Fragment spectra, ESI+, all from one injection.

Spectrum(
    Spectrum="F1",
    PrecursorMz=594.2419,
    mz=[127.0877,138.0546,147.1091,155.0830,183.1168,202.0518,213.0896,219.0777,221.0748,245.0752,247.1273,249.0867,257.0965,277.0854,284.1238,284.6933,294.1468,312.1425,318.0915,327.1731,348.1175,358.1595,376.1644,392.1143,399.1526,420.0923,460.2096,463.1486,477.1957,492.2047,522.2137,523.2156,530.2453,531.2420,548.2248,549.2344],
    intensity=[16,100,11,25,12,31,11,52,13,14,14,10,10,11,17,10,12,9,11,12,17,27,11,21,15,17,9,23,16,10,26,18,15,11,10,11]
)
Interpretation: C23H40N5O11S+; most likely C23H39N5O11S as [M+H]+. No structure assigned. This scan alone may not settle the call. Eluted at 2.0 min.
Peak formulas, by exact mass: 127.0877 C6H11N2O+ | 138.0546 C7H8NO2+ | 155.0830 C7H11N2O2+ | 183.1168 C14H15+ | 249.0867 C12H13N2O4+ | 392.1143 C14H22N3O8S+ | 420.0923 C16H22NO10S+

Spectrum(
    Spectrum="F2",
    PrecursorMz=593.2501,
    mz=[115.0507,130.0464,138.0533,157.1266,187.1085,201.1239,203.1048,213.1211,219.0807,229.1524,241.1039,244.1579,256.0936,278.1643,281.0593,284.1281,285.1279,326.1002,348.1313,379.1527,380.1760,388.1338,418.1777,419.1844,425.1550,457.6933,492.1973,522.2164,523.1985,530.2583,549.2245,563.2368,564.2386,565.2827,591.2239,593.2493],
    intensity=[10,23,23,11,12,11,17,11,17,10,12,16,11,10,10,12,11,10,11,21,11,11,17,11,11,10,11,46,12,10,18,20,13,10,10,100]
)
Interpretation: Tentative composition C24H38N6NaO10+. Another ion of the same compound would help confirm this. Eluted at 2.1 min.
Peak formulas, by exact mass: 130.0464 C3H9NNaO3+ | 244.1579 C13H18N5+ | 593.2493 C24H38N6NaO10+ (precursor)

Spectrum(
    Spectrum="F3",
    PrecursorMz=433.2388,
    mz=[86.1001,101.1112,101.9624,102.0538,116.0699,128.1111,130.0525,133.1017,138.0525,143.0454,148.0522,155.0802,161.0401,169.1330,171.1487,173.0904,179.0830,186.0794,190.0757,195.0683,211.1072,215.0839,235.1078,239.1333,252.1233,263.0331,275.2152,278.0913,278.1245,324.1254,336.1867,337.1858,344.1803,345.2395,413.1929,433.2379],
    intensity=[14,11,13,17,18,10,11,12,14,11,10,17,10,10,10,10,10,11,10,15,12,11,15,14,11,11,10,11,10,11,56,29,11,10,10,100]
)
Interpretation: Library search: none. No confident formula. Fragments with one fitting formula: 116.0699 C5H10NO2+, 102.0538 C4H8NO2+. Eluted at 2.1 min.

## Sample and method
Source given for the study: environmental samples
Instrument: maXis
Preparation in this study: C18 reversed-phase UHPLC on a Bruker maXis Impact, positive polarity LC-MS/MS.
Setting: cave
Material: bacterial isolate
Dataset: Cave Bacteria Metabolic Profiling
MassIVE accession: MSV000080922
